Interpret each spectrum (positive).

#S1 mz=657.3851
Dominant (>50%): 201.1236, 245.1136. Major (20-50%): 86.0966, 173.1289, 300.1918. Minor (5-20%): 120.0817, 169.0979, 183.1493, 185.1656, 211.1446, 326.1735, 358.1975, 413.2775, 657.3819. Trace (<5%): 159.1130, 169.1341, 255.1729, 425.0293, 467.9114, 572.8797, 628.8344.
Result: Fragments with one fitting formula: 120.0817 C8H10N+, 86.0966 C5H12N+. Possible markers: 86.0966 (leucine or isoleucine immonium). Eluted at 158 s.

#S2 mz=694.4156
Dominant (>50%): 217.1187. Major (20-50%): 155.0818 [C7H11N2O2+], 183.1492 [C10H19N2O+], 427.2559 [C20H35N4O6+]. Minor (5-20%): 86.0967 [C5H12N+], 127.0865 [C6H11N2O+], 211.1446 [C11H19N2O2+], 250.1557 [C13H20N3O2+], 268.1668 [C13H22N3O3+], 365.2183, 450.3072, 478.3016. Trace (<5%): 199.1084 [C9H15N2O3+], 223.1431, 240.1716 [C12H22N3O2+], 337.2229.
Result: Best ion formula, uncertain: C33H56N7O9+. Eluted at 162 s.

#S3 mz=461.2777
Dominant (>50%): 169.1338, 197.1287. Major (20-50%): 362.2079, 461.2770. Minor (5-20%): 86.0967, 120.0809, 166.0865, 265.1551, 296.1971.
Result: Fragments with one fitting formula: 169.1338 C9H17N2O+, 120.0809 C8H10N+, 86.0967 C5H12N+. Eluted at 160 s.

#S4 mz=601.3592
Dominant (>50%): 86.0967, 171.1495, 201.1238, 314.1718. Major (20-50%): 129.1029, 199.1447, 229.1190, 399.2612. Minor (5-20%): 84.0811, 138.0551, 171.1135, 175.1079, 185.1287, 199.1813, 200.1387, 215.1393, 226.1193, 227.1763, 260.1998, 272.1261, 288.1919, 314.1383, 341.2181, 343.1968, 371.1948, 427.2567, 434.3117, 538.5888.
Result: Fragments with one fitting formula: 171.1495 C9H19N2O+, 138.0551 C7H8NO2+, 129.1029 C6H13N2O+, 86.0967 C5H12N+, 84.0811 C5H10N+. Possible markers: 86.0967 (leucine or isoleucine immonium). Eluted at 152 s.

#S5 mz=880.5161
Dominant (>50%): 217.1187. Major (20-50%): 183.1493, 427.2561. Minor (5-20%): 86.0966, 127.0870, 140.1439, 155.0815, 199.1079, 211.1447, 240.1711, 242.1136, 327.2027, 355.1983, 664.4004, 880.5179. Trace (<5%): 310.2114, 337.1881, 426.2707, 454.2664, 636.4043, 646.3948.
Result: Fragments with one fitting formula: 140.1439 C9H18N+, 127.0870 C6H11N2O+, 86.0966 C5H12N+. Eluted at 167 s.

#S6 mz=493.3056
Dominant (>50%): 86.0967 [C5H12N+], 120.0810 [C8H10N+]. Major (20-50%): 136.0759 [C8H10NO+], 199.1807 [C11H23N2O+], 227.1761 [C12H23N2O2+], 235.1442 [C13H19N2O2+], 263.1394 [C14H19N2O3+], 267.1345 [C13H19N2O4+]. Minor (5-20%): 231.1708 [C11H23N2O3+], 247.1118, 249.1242 [C13H17N2O3+], 265.1538 [C14H21N2O3+]. Trace (<5%): 118.0865 [C5H12NO2+], 217.1348 [C13H17N2O+].
Result: Best ion formula, uncertain: C22H45N4O6S+. Another ion of the same compound would help confirm this. Eluted at 163 s.

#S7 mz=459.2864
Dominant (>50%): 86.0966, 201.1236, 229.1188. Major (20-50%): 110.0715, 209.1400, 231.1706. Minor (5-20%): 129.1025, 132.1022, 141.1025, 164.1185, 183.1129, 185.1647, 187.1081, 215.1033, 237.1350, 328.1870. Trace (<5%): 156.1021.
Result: Fragments with one fitting formula: 141.1025 C7H13N2O+, 132.1022 C6H14NO2+, 129.1025 C6H13N2O+, 86.0966 C5H12N+. Possible markers: 86.0966 (leucine or isoleucine immonium). Eluted at 157 s.

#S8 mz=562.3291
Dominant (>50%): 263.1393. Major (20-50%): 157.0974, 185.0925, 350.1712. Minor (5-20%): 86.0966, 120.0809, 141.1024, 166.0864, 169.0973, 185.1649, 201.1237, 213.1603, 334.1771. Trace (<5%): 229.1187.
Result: Fragments with one fitting formula: 157.0974 C7H13N2O2+, 141.1024 C7H13N2O+, 120.0809 C8H10N+, 86.0966 C5H12N+. Possible markers: 86.0966 (leucine or isoleucine immonium). Eluted at 167 s.

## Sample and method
Sample origin: Bacillus subtilis
MS platform: Q Exactive
Data set: Bacillus-Fungus interaction IV
Keywords: metabolomics, microbial ecology, chemical ecology
